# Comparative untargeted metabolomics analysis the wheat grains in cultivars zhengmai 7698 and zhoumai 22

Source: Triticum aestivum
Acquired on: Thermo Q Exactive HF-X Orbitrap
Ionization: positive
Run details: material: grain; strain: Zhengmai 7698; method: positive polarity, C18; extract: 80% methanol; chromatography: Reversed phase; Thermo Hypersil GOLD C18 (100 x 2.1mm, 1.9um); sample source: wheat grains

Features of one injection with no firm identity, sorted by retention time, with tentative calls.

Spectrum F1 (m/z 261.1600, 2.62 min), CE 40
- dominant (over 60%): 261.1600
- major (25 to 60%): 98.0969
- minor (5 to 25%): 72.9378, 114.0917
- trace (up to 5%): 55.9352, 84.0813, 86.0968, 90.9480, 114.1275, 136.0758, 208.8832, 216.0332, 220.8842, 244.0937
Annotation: Tentative formulas, best first: C15H21N2O2+ (53% of fragment height). Top candidate: [M+H]+ of C15H20N2O2. Under C15H21N2O2+: fragment formulas: 136.0758 C8H10NO+, 114.1275 C7H16N+, 114.0917 C6H12NO+, 98.0969 C6H12N+, 86.0968 C5H12N+, 84.0813 C5H10N+.

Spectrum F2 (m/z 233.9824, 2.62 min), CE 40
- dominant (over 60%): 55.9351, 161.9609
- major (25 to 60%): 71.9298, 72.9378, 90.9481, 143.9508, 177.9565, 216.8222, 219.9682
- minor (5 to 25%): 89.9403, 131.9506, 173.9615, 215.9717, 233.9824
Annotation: Reads as inorganic or metal-containing ion. Confidence 0.80.

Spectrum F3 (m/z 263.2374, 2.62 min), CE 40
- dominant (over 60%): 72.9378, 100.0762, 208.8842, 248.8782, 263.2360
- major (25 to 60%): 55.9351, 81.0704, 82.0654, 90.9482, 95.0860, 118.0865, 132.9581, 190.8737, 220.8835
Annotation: By mass alone: 95.0860 C7H11+, 81.0704 C6H9+. The spectrum may be mixed.

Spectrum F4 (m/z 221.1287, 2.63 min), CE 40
- dominant (over 60%): 221.1285 [C12H17N2O2+ (precursor)]
- major (25 to 60%): 58.0659 [C3H8N+]
- trace (up to 5%): 72.9379, 74.0606, 90.9483, 104.1074, 130.0652 [C9H8N+], 132.0445 [C8H6NO+], 146.0600, 148.0756 [C9H10NO+], 158.0601 [C10H8NO+], 160.0756 [C10H10NO+], 175.0867 [C10H11N2O+], 215.9108
Annotation: Likely formula C12H16N2O2 ([M+H]+, ion C12H17N2O2+). Confidence 0.78.
Structure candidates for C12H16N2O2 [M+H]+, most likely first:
O=c1cccc2n1CC1CC2CN(CO)C1: 46%
C[N+]1([O-])CC2CC(C1)c1cccc(=O)n1C2: 3%
not listed: 51%

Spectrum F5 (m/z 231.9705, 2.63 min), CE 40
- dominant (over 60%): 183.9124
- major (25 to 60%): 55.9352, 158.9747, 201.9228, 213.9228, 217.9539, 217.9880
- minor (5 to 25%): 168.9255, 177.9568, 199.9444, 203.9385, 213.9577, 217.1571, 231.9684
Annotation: Reads as inorganic or metal-containing ion. Confidence 0.80. The spectrum may be mixed.

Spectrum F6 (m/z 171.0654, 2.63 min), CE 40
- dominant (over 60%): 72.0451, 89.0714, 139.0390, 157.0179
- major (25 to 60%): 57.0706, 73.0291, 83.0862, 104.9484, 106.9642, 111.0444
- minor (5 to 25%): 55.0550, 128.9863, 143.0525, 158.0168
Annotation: Precursor loses CH4O to 139.0390, C2H4O2 to 111.0444. By mass alone: 111.0444 C6H7O2+, 89.0714 C3H9N2O+, 83.0862 C6H11+, 73.0291 C3H5O2+, 57.0706 C4H9+, 55.0550 C4H7+. The spectrum may be mixed.

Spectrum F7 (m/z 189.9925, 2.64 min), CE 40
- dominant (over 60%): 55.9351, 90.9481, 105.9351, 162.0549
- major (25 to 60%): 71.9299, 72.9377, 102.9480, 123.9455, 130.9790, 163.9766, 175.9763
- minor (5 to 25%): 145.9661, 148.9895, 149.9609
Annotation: Reads as inorganic or metal-containing ion. Confidence 0.80.

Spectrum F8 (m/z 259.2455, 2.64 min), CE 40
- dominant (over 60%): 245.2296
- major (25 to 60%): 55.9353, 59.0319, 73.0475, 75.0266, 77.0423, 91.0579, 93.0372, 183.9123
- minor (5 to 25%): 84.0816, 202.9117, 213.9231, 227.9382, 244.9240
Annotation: No confident match or formula. The spectrum may be mixed.

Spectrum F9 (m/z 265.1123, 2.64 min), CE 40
- dominant (over 60%): 122.0714 [C6H8N3+]
- major (25 to 60%): 144.0476 [C6H10NOS+]
- minor (5 to 25%): 55.9350, 72.9377, 81.0453 [C4H5N2+], 84.9598, 98.9757, 208.8837, 226.8943, 237.9091, 265.1138 [C12H17N4OS+ (precursor)]
- trace (up to 5%): 81.0705 [C6H9+], 95.0857 [C7H11+], 208.9594
Annotation: Ion formula probably C12H17N4OS+. Class: Diazines. Confidence 0.89. The spectrum may be mixed.

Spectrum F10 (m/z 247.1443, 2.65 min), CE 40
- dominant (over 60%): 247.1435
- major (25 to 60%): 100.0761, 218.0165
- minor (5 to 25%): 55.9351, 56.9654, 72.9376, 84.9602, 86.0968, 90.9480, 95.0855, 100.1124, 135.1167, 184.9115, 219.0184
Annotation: By mass alone: 135.1167 C10H15+, 100.1124 C6H14N+, 100.0761 C5H10NO+, 95.0855 C7H11+, 86.0968 C5H12N+. The spectrum may be mixed.

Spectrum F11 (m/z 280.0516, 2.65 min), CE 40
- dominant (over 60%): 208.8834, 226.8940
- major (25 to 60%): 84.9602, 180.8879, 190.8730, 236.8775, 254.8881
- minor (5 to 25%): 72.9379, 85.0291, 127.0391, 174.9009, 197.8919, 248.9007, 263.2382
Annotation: No confident match or formula. The spectrum may be mixed.

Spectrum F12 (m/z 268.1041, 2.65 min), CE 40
- dominant (over 60%): 136.0616 [C5H6N5+ protonated adenine]
- minor (5 to 25%): 268.1042 [C10H14N5O4+ (precursor)]
Annotation: [M+H]+ of C10H13N5O4, probably Adenosine, Nc1ncnc2c1ncn2C1OC(CO)C(O)C1O. Confidence 0.75.
Structure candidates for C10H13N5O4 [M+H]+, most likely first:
Adenosine, Nc1ncnc2c1ncn2C1OC(CO)C(O)C1O: 75%
not listed: 25%

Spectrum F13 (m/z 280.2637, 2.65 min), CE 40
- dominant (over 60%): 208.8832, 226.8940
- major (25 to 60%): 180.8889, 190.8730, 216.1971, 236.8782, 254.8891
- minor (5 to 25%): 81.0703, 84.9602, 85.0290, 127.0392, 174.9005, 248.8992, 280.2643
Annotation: By mass alone: 81.0703 C6H9+. The spectrum may be mixed.

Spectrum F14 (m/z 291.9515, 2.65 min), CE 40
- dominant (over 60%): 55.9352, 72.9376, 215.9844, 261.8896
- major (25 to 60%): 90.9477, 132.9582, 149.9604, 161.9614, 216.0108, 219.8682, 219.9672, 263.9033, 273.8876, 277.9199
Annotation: Reads as inorganic or metal-containing ion. Confidence 0.80.

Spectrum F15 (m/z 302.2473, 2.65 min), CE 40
- dominant (over 60%): 302.2475 [C20H32NO+ (precursor)]
- minor (5 to 25%): 55.9352, 83.0863 [C6H11+], 164.1074 [C10H14NO+], 220.1708 [C14H22NO+], 244.9232, 254.9072, 272.9172
- trace (up to 5%): 55.0550 [C4H7+], 256.0938
Annotation: Ion formula probably C20H32NO+. A better scan would help confirm this. Confidence 0.70.

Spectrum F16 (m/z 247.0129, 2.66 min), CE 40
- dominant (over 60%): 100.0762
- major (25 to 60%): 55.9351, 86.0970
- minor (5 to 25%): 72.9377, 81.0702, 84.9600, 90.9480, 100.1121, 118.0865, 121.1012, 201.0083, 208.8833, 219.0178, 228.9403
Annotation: No confident match or formula. The spectrum may be mixed.

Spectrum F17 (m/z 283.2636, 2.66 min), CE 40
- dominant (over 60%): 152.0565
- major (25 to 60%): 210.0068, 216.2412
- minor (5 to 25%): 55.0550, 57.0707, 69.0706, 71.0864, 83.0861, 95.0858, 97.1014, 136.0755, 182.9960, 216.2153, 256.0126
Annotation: Ion formula probably C18H35O2+. A better scan would help confirm this. Some main peaks are unassigned, so the spectrum may be mixed. The spectrum may be mixed.

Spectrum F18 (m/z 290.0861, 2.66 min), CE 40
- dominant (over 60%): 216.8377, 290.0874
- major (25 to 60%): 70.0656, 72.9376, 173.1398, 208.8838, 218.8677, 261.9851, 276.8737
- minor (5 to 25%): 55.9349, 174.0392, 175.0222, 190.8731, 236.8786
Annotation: Composition C10H13N5NaO4+; not identified further. This ion alone may not settle the call. Some main peaks are unassigned, so the spectrum may be mixed.

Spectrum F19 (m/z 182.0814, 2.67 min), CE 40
- dominant (over 60%): 136.0756 [C8H10NO+ tyrosine immonium]
- major (25 to 60%): 105.9351, 119.0493 [C8H7O+], 123.0442 [C7H7O2+], 149.9610, 165.0547 [C9H9O3+]
- minor (5 to 25%): 55.9352, 71.9299, 89.9403, 91.0547 [C7H7+ benzyl/tropylium], 123.9455, 147.0441 [C9H7O2+], 167.9718, 182.0813 [C9H12NO3+ (precursor)]
Annotation: [M+H]+ of C9H11NO3, probably Tyrosine, NC(Cc1ccc(O)cc1)C(=O)O. Class: Carboxylic acids and derivatives. Confidence 0.71.
Structure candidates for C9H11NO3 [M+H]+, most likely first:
Tyrosine, NC(Cc1ccc(O)cc1)C(=O)O: 71%
not listed: 29%

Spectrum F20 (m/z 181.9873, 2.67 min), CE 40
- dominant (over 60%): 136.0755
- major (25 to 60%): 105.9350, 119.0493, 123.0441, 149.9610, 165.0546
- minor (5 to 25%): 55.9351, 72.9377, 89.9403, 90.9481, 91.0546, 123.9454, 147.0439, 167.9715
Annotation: Reads as inorganic or metal-containing ion. Confidence 0.80. The spectrum may be mixed.

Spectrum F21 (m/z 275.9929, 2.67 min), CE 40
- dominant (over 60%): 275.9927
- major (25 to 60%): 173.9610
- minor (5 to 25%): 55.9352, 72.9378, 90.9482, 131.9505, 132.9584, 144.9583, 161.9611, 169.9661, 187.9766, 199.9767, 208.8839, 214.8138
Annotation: Reads as inorganic or metal-containing ion. Confidence 0.80.

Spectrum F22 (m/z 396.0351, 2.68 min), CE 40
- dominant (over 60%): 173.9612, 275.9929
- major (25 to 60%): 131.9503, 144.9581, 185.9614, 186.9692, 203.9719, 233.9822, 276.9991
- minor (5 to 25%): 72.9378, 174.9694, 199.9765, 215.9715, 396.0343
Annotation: Reads as inorganic or metal-containing ion. Confidence 0.80.

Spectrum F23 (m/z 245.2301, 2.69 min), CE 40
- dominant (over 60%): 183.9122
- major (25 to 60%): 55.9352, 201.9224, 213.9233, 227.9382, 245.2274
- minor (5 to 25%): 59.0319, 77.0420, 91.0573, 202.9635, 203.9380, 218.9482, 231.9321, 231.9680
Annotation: Unknown. The spectrum may be mixed.

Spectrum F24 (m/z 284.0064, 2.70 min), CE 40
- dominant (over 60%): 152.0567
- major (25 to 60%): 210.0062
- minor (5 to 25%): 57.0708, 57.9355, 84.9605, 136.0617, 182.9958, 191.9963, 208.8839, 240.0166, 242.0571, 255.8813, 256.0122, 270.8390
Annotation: Precursor loses C2H2O3 to 210.0062. By mass alone: 57.0708 C4H9+. The spectrum may be mixed.

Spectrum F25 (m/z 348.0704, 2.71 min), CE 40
- dominant (over 60%): 136.0618 [C5H6N5+]
- major (25 to 60%): 216.9543
- minor (5 to 25%): 300.9753, 348.0699 [C10H15N5O7P+ (precursor)]
- trace (up to 5%): 97.0289 [C5H5O2+], 228.9757, 339.9625
Annotation: Tentatively adenosine 5'-monophosphate, Nc1ncnc2c1ncn2C1OC(COP(=O)(O)O)C(O)C1O (C10H14N5O7P, [M+H]+). Confidence 0.61.
Structure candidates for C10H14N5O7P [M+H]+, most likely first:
adenosine 5'-monophosphate, Nc1ncnc2c1ncn2C1OC(COP(=O)(O)O)C(O)C1O: 61%
2'-Adenylic acid, Nc1ncnc2c1ncn2C1OC(CO)C(O)C1OP(=O)(O)O: 5%
Alpha-adenosine monophosphate, Nc1ncnc2ncn(C3OC(COP(=O)(O)O)C(O)C3O)c12: 4%
3'-AMP, Nc1ncnc2c1ncn2C1OC(CO)C(OP(=O)(O)O)C1O: 3%
not listed: 27%

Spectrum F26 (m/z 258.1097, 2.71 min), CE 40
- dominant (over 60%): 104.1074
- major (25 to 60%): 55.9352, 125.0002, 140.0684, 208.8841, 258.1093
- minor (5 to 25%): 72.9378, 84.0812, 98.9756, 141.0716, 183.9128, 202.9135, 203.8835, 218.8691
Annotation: Ion formula probably C8H21NO6P+. Some main peaks are unassigned, so the spectrum may be mixed. The spectrum may be mixed.

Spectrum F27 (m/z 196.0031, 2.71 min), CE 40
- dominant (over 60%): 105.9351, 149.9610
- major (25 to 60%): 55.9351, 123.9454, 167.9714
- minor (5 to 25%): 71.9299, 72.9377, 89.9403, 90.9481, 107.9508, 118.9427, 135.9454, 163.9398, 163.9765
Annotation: Reads as inorganic or metal-containing ion. Confidence 0.80.

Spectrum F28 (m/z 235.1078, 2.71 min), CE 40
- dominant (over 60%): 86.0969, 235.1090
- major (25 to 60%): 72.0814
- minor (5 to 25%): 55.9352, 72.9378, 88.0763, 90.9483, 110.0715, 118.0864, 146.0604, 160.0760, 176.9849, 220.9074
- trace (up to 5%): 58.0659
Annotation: Ion formula probably C12H15N2O3+. A better scan would help confirm this. The spectrum may be mixed.

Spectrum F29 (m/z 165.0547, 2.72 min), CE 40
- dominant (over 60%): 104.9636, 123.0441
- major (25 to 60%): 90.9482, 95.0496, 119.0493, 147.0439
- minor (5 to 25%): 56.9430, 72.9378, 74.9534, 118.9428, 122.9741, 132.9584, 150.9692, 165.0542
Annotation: Composition C9H9O3+; not identified further. Some main peaks are unassigned, so the spectrum may be mixed. The spectrum may be mixed.
